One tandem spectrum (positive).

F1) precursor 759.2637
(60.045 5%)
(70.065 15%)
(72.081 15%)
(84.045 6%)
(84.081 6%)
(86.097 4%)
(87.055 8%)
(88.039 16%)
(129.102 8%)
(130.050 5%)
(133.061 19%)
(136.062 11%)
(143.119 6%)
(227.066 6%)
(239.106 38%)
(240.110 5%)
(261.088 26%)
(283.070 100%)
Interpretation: No formula scored well. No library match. tR 40 s.

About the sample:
Organism or sample type: Mus musculus
Instrument: Q Exactive
Study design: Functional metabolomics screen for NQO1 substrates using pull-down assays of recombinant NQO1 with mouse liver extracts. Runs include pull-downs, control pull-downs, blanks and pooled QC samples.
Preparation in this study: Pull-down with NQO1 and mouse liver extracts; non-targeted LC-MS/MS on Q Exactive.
Material: liver extract
Project: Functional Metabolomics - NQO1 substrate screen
